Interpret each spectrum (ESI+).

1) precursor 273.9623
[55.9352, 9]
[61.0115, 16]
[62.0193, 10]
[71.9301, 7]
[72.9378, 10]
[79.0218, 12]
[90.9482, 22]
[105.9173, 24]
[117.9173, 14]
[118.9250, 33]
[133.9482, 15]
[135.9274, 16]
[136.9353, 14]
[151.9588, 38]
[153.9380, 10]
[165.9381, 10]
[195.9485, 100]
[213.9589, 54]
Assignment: Reads as inorganic or metal-containing ion. RT = 1.9 min

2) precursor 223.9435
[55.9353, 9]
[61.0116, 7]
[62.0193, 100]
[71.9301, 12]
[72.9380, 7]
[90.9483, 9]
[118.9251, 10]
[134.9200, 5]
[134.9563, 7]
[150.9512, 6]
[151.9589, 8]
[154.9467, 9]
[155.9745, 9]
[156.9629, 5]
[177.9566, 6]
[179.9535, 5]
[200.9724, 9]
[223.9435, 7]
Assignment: Reads as inorganic or metal-containing ion. RT = 1.9 min

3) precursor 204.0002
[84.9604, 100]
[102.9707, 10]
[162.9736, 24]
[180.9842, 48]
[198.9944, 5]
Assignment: Reads as inorganic or metal-containing ion. RT = 1.9 min

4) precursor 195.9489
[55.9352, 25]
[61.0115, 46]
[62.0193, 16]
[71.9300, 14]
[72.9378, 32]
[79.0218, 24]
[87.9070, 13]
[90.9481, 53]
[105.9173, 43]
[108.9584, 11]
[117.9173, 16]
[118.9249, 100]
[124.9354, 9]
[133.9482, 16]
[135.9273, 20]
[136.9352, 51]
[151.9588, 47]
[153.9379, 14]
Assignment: Reads as inorganic or metal-containing ion. RT = 1.9 min

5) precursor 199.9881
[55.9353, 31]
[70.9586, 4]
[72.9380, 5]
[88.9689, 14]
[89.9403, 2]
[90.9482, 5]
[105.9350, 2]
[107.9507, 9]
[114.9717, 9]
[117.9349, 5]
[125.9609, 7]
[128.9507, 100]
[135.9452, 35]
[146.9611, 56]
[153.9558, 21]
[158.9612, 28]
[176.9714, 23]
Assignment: Reads as inorganic or metal-containing ion. RT = 1.9 min

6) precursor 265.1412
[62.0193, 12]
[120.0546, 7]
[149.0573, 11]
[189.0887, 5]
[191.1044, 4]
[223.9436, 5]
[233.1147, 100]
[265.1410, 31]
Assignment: Tentative composition C13H22NaO4+. This scan alone may not settle the call. RT = 1.9 min.
Peaks: 149.0573 = C7H10NaO2+; 189.0887 = C10H14NaO2+; 233.1147 = C12H18NaO3+; 265.1410 = precursor

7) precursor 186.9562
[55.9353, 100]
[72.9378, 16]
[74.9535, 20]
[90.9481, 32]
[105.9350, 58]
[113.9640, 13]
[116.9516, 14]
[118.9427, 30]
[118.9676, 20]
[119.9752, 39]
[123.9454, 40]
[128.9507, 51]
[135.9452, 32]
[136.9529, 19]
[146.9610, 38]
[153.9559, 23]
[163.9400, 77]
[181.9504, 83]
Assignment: Reads as inorganic or metal-containing ion. RT = 1.9 min

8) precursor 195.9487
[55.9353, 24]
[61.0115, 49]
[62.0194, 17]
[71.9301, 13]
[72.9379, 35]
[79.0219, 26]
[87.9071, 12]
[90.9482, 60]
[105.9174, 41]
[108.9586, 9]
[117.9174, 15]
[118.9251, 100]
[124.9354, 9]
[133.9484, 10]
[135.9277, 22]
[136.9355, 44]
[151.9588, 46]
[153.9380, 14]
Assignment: Reads as inorganic or metal-containing ion. RT = 1.9 min

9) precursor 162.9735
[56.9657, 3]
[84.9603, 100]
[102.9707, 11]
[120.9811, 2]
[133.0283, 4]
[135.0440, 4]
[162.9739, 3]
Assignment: Reads as inorganic or metal-containing ion. RT = 1.9 min

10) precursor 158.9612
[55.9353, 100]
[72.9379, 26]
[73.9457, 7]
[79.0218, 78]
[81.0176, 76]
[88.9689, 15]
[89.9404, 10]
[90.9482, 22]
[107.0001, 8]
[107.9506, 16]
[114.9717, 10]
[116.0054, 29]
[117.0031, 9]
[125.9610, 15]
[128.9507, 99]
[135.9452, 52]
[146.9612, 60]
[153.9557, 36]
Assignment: Reads as inorganic or metal-containing ion. This scan alone may not settle the call. RT = 1.9 min

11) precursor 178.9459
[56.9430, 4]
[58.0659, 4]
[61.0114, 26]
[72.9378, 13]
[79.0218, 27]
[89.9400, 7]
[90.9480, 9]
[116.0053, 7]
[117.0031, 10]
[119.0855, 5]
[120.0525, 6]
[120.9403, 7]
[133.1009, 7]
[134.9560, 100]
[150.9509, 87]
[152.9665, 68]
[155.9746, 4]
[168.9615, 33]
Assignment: Reads as inorganic or metal-containing ion. RT = 1.9 min

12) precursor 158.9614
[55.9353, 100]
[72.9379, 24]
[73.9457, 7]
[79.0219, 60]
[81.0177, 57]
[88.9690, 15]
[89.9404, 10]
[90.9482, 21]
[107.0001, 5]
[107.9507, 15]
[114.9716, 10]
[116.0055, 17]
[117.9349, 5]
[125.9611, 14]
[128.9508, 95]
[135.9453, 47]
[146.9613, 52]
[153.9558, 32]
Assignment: Reads as inorganic or metal-containing ion. This scan alone may not settle the call. RT = 2.0 min

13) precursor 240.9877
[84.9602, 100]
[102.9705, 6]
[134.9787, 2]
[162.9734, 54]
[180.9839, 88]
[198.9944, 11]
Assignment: Reads as inorganic or metal-containing ion. RT = 1.9 min

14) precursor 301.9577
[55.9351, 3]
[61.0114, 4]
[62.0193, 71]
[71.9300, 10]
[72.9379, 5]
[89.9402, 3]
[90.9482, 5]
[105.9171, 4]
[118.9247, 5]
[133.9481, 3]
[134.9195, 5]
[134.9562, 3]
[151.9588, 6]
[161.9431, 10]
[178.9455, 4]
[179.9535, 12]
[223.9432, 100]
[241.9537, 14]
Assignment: Reads as inorganic or metal-containing ion. RT = 1.9 min

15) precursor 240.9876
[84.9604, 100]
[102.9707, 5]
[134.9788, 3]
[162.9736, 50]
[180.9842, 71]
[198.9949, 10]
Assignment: Reads as inorganic or metal-containing ion. RT = 1.9 min

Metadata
Source: Acalypha siamensis
Instrument: Q Exactive
Sample metadata: material: leaves; extract: ethyl acetate (100%); method: Q Exactive, reverse phase C18, ESI positive
Data set: sdiv ecometabolomics toydataset
Keywords: ecometabolomics
